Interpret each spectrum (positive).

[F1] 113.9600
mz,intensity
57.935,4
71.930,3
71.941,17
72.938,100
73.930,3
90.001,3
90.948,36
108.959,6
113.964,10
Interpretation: Reads as inorganic or metal-containing ion. Eluted at 514 s.

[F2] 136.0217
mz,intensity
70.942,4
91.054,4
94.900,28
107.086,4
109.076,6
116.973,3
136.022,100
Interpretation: Reads as inorganic or metal-containing ion. This scan alone may not settle the call. Eluted at 515 s.

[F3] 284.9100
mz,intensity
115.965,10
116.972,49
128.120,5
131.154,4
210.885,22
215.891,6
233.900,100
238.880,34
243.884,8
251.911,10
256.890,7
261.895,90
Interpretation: Reads as inorganic or metal-containing ion. Eluted at 516 s.

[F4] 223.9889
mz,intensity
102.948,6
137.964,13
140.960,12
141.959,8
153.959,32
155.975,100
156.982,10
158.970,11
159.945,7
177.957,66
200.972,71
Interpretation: Reads as inorganic or metal-containing ion. Eluted at 517 s.

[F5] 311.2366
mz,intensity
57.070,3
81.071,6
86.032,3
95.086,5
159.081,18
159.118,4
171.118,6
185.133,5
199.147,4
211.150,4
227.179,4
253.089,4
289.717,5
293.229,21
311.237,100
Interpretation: Ion formula probably C22H31O+. Eluted at 517 s.
Ranked candidates: CC12CCC(O)CC1CCC1C2CCC23CC=CC(=O)C2CCC13 as [M+H-H2O]+ (0.28); CC12CCC(O)CC1CCC1C2CCC23C=CC(=O)CC2CCC13 as [M+H-H2O]+ (0.08); CCCC=C1CCC2C3CCC4=CC(=O)CCC4=C3CCC12C as [M+H]+ (0.07); none of these (0.57)
Peaks: 57.070: C4H9+; 81.071: C6H9+; 95.086: C7H11+; 159.081: C11H11O+; 159.118: C12H15+; 171.118: C13H15+; 185.133: C14H17+; 311.237: C22H31O+ precursor

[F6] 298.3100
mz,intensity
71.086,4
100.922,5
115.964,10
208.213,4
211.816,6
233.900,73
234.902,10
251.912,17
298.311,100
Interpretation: Reads as inorganic or metal-containing ion. Eluted at 517 s.

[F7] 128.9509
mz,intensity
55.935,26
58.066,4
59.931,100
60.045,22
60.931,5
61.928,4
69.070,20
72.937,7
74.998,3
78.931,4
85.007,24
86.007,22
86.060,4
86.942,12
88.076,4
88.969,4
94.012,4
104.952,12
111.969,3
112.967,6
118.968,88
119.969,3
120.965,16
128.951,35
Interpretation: Reads as inorganic or metal-containing ion. Eluted at 517 s.

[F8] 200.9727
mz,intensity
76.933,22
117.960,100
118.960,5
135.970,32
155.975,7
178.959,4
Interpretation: Reads as inorganic or metal-containing ion. Eluted at 519 s.

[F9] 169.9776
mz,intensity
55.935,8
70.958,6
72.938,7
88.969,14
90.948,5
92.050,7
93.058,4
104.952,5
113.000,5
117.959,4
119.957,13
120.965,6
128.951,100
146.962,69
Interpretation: Reads as inorganic or metal-containing ion. Eluted at 521 s.

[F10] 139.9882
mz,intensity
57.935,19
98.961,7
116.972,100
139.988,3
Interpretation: Reads as inorganic or metal-containing ion. Eluted at 522 s.

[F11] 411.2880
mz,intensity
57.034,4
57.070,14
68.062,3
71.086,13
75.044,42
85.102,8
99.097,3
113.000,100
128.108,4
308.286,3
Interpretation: Tentatively mlpa(O-16:0), CCCCCCCCCCCCCCCCOCC(O)COP(=O)(O)OC or a related isomer (C20H43O6P, [M+H]+). Eluted at 523 s.
Ranked candidates for C20H43O6P [M+H]+: mlpa(O-16:0), CCCCCCCCCCCCCCCCOCC(O)COP(=O)(O)OC (0.48); none of these (0.52)
Peaks: 57.034: C3H5O+; 57.070: C4H9+; 71.086: C5H11+; 75.044: C3H7O2+; 85.102: C6H13+; 113.000: CH6O4P+

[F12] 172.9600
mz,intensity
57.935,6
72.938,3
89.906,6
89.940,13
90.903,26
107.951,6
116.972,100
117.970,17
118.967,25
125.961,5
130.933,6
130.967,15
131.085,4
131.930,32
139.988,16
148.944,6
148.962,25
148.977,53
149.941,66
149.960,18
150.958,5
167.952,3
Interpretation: Reads as inorganic or metal-containing ion. Eluted at 523 s.

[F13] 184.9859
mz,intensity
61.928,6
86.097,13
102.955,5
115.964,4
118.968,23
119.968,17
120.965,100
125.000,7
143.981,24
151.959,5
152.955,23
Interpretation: Reads as inorganic or metal-containing ion. Eluted at 524 s.

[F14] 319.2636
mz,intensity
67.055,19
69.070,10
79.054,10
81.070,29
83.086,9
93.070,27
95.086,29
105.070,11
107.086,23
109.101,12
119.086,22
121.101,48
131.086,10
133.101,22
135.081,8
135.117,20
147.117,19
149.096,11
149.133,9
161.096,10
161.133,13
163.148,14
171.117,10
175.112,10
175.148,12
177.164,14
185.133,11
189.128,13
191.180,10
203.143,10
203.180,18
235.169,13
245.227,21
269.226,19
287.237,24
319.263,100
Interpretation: Tentatively the lipid FA 20:3;O methyl ester (C21H36O3, [M+H-H2O]+). Eluted at 526 s.
Peaks: 67.055: C5H7+; 69.070: C5H9+; 79.054: C6H7+; 81.070: C6H9+; 83.086: C6H11+; 93.070: C7H9+; 95.086: C7H11+; 105.070: C8H9+; 107.086: C8H11+; 109.101: C8H13+; 119.086: C9H11+; 121.101: C9H13+; 131.086: C10H11+; 133.101: C10H13+; 135.081: C9H11O+; 135.117: C10H15+; 147.117: C11H15+; 149.096: C10H13O+; 149.133: C11H17+; 161.096: C11H13O+; 161.133: C12H17+; 163.148: C12H19+; 171.117: C13H15+; 175.112: C12H15O+; 175.148: C13H19+; 177.164: C13H21+; 189.128: C13H17O+; 191.180: C14H23+; 203.143: C14H19O+; 203.180: C15H23+; 235.169: C15H23O2+; 245.227: C18H29+; 269.226: C20H29+; 287.237: C20H31O+; 319.263: C21H35O2+ precursor

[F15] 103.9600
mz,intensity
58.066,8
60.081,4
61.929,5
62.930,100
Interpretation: Reads as inorganic or metal-containing ion. This scan alone may not settle the call. Eluted at 528 s.

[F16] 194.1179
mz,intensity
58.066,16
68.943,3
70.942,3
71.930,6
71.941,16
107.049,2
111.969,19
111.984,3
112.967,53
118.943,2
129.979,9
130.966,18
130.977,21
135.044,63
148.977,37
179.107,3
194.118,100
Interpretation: Ion formula probably C11H16NO2+. Eluted at 529 s.

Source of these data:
Sample origin: Mus musculus
MS platform: Q Exactive
Method: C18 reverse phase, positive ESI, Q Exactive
Extract: methanol-water (1:1)
Material: kidney
Sex: female
Data set: ABX 3D Mouse Plates 17-21
